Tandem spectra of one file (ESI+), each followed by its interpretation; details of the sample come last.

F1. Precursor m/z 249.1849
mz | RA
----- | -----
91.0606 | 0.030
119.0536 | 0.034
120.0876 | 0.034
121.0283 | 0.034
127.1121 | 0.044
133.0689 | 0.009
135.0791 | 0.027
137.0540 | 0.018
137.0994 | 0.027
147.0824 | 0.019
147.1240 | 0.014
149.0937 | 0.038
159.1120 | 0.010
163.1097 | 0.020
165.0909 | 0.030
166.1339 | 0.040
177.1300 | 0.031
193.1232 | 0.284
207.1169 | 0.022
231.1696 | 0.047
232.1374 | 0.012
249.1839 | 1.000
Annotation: Likely formula C16H24O2 ([M+H]+, ion C16H25O2+). Elutes at 1.0 min.
Chance of each structure for C16H24O2 [M+H]+: 4-tert-butyl-3-methoxy-2-(3-methylbut-2-enyl)phenol, COc1c(C(C)(C)C)ccc(O)c1CC=C(C)C, p=8%; 1,2-dimethoxy-3,4,6-trimethyl-5-(3-methylbut-2-enyl)benzene, COc1c(C)c(C)c(CC=C(C)C)c(C)c1OC, p=4%; something else, p=88%
Peak formulas, by exact mass: 121.0283: C7H5O2+; 127.1121: C8H15O+; 165.0909: C10H13O2+; 193.1232: C12H17O2+; 249.1839: precursor

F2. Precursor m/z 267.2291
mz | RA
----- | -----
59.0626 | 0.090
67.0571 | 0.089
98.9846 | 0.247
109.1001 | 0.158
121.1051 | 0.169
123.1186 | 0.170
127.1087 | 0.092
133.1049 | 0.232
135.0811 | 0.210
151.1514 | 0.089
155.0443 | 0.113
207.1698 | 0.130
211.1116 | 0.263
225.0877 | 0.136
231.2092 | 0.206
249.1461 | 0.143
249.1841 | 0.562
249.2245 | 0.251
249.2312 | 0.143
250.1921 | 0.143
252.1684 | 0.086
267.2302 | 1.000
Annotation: Losses from the precursor: 2 H2O to 231.2092. No confident formula. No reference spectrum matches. Elutes at 1.0 min.

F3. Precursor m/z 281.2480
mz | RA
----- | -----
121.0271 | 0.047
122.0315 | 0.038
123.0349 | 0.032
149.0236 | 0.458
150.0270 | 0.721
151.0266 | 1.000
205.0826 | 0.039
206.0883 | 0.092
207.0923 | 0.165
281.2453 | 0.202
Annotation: Best ion formula, uncertain: C18H33O2+. This ion alone may not settle the call. Some main peaks are unassigned, so the spectrum may be mixed. Elutes at 1.0 min.

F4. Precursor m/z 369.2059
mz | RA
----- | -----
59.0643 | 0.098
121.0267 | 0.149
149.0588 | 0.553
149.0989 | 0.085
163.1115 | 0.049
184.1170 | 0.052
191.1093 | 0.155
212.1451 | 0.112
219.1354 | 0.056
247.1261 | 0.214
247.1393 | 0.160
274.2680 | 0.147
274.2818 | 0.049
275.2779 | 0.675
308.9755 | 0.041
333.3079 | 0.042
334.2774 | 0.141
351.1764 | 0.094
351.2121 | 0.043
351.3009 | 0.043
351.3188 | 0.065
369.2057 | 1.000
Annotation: Best ion formula, uncertain: C23H29O4+. Elutes at 1.0 min.

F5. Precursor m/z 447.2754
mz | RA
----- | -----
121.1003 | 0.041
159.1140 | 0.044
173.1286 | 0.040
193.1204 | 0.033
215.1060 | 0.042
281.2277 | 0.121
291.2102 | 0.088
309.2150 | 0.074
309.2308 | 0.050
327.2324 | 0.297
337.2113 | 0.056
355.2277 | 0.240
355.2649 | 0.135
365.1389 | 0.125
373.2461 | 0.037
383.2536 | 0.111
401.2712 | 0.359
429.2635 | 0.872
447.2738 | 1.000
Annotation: Losses from the precursor: H2O to 429.2635, CH2O2 to 401.2712. No confident formula. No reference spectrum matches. Elutes at 1.0 min.

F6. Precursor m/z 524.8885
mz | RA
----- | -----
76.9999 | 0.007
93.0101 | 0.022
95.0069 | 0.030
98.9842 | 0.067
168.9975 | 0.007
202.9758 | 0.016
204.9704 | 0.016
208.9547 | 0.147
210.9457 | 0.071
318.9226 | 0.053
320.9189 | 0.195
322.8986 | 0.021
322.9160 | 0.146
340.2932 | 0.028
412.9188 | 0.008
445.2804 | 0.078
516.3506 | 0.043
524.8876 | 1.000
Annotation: Likely inorganic or metal-containing ion. Elutes at 1.0 min.

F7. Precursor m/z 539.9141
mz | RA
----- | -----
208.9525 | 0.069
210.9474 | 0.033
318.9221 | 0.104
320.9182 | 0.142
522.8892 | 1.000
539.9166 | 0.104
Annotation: Likely inorganic or metal-containing ion. Elutes at 1.0 min.

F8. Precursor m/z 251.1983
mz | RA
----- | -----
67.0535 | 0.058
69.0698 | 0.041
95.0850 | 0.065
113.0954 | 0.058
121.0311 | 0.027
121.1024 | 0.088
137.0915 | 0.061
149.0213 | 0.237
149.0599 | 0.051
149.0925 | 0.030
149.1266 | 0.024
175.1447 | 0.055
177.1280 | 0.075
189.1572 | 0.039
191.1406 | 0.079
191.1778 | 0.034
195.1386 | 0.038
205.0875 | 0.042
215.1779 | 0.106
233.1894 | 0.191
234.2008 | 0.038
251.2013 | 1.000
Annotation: Losses from the precursor: 2 H2O to 215.1779, C2H4O2 to 191.1778. Small ions: 95.0850 C7H11+, 69.0698 C5H9+, 67.0535 C5H7+. No confident formula. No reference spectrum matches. Elutes at 1.0 min.

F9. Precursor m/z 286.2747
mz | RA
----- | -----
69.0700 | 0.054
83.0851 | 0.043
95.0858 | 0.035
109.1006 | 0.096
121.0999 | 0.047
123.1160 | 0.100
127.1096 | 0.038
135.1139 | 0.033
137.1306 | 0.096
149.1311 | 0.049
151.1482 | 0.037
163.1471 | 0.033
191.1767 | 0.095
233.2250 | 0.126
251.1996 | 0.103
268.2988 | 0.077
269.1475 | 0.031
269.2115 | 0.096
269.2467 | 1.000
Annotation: Tentative formulas, best first: C17H36NO2+ (score 0.82, explains 49%). Top candidate: [M+H]+ of C17H35NO2. If C17H36NO2+: main product ions: 269.2467 C17H33O2+, 233.2250 C17H29+, 123.1160 C9H15+, 109.1006 C8H13+, 83.0851 C6H11+, 69.0700 C5H9+. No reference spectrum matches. Elutes at 1.0 min.

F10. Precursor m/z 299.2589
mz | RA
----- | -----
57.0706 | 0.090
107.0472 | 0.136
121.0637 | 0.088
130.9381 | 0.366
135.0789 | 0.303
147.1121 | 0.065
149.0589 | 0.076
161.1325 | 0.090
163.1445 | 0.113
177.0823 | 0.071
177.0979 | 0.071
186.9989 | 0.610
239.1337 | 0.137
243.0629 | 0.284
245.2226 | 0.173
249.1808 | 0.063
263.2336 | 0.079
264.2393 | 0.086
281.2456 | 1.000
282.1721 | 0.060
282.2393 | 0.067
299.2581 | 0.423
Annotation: Likely formula C18H34O3 ([M+H]+, ion C18H35O3+). Elutes at 1.0 min.

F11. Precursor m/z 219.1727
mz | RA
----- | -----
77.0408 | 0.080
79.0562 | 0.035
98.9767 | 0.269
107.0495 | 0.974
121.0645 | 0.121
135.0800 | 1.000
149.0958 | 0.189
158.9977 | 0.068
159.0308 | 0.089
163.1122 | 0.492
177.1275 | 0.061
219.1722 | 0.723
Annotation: Small ions: 107.0495 C7H7O+. Tentative formulas, best first: C15H23O+ (score 0.43, explains 58%). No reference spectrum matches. Elutes at 1.1 min.

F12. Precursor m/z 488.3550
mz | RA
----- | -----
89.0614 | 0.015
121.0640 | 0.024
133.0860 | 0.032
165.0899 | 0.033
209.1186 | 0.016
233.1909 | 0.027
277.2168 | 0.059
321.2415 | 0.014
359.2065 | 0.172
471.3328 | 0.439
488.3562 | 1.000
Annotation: [M+NH4]+ of C26H46O7, probably CC(C)(C)CC(C)(C)c1ccc(OCCOCCOCCOCCOCCOCCO)cc1. Class: Benzene and substituted derivatives. Elutes at 1.1 min.
Chance of each structure for C26H46O7 [M+NH4]+: CC(C)(C)CC(C)(C)c1ccc(OCCOCCOCCOCCOCCOCCO)cc1, p=78%; something else, p=22%
Peak formulas, by exact mass: 121.0640: C8H9O+; 165.0899: C10H13O2+; 233.1909: C16H25O+; 359.2065: C18H31O7+; 471.3328: C26H47O7+; 488.3562: precursor

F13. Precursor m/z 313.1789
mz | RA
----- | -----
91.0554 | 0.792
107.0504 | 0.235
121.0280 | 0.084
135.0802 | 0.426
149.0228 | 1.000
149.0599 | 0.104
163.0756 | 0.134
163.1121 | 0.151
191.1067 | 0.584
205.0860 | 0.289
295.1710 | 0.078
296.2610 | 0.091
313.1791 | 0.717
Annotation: Likely formula C20H24O3 ([M+H]+, ion C20H25O3+). Elutes at 1.2 min.
Peak formulas, by exact mass: 121.0280: C7H5O2+; 135.0802: C9H11O+; 149.0228: C8H5O3+; 149.0599: C9H9O2+; 163.0756: C10H11O2+; 163.1121: C11H15O+; 191.1067: C12H15O2+; 205.0860: C12H13O3+; 295.1710: C20H23O2+; 313.1791: precursor

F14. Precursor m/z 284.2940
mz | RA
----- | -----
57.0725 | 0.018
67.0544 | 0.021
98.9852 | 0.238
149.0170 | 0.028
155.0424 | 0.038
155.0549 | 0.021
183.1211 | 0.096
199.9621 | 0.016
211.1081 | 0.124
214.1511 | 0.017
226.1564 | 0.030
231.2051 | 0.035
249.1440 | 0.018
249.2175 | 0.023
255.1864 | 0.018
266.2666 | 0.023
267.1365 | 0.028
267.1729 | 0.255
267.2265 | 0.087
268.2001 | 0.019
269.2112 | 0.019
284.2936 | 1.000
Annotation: Best ion formula, uncertain: C18H38NO+. Elutes at 1.2 min.

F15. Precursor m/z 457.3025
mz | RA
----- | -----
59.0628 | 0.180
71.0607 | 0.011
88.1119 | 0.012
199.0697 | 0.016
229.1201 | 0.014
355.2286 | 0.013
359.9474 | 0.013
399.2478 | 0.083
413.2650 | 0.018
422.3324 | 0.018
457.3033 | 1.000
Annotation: Small ions: 88.1119 C5H14N+, 71.0607 C3H7N2+. No confident formula. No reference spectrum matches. Elutes at 1.2 min.

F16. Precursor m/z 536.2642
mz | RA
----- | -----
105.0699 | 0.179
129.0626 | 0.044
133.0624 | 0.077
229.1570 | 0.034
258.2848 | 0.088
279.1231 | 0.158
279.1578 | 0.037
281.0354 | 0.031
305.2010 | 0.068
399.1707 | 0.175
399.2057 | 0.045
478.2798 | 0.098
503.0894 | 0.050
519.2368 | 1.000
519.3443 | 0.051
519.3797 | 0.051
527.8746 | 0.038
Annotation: Losses from the precursor: NH3 to 519.2368. Small ions: 105.0699 C8H9+. No confident formula. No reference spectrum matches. Elutes at 1.3 min.

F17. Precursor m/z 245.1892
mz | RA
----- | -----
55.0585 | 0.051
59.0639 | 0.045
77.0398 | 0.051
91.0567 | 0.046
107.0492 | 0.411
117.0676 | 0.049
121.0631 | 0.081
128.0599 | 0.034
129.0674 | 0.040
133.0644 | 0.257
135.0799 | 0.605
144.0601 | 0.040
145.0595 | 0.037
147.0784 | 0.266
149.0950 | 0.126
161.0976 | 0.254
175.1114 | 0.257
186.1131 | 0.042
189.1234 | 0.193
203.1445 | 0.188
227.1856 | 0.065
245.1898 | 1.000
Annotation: Best ion formula, uncertain: C17H25O+. This spectrum alone may not be enough to confirm it. Elutes at 1.3 min.
Peak formulas, by exact mass: 107.0492: C7H7O+; 133.0644: C9H9O+; 135.0799: C9H11O+; 175.1114: C12H15O+; 245.1898: precursor

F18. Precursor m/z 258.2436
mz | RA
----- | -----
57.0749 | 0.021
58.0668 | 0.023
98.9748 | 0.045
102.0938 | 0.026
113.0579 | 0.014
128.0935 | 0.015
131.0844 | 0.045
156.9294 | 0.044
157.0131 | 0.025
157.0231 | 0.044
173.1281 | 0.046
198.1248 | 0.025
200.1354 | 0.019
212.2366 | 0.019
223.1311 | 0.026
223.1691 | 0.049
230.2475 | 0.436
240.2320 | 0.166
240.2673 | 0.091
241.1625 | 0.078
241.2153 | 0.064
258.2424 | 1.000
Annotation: Losses from the precursor: H2O to 240.2320. Tentative formulas, best first: C15H32NO2+ (score 0.63, explains 32%). Top candidate: [M+H]+ of C15H31NO2. If C15H32NO2+: main product ions: 241.2153 C15H29O2+, 240.2320 C15H30NO+, 230.2475 C14H32NO+, 212.2366 C14H30N+. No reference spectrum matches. Elutes at 1.3 min.

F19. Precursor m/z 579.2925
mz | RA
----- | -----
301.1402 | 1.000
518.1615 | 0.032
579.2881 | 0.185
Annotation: Best ion formula, uncertain: C32H44NaO8+. Elutes at 1.3 min.
Peak formulas, by exact mass: 301.1402: C16H22NaO4+; 579.2881: precursor

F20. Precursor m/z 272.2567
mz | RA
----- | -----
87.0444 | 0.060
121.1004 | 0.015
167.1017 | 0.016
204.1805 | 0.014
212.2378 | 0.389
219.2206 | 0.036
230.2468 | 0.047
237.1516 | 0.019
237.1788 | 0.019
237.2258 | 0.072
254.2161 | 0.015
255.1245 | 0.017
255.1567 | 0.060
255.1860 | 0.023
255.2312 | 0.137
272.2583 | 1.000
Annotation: Best ion formula, uncertain: C16H34NO2+. A better scan would help confirm this. Elutes at 1.3 min.
Peak formulas, by exact mass: 87.0444: C4H7O2+; 212.2378: C14H30N+; 230.2468: C14H32NO+; 255.2312: C16H31O2+; 272.2583: precursor

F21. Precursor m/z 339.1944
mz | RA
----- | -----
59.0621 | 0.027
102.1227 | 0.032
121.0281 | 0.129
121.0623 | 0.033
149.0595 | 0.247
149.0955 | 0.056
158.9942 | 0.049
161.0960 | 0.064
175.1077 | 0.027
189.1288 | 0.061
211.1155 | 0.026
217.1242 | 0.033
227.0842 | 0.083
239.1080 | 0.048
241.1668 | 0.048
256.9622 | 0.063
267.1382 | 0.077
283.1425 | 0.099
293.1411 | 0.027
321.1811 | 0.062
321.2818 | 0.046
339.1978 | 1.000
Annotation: Composition C22H27O3+; not identified further. Elutes at 1.3 min.

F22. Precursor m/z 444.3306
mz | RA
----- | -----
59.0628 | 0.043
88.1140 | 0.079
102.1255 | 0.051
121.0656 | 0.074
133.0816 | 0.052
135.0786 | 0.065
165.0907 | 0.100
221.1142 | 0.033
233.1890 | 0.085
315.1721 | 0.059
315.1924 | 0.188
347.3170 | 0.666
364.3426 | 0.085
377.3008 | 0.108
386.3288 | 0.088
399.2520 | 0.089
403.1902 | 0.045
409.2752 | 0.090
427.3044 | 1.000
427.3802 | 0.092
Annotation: Losses from the precursor: NH3 to 427.3044. Small ions: 121.0656 C8H9O+. No confident formula. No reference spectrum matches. Elutes at 1.3 min.

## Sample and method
Organism: Mus musculus
Material: dorsal root ganglia
Treatment: high-fat diet
Time: 24 weeks of age
Strain: C57BL/6
Dataset: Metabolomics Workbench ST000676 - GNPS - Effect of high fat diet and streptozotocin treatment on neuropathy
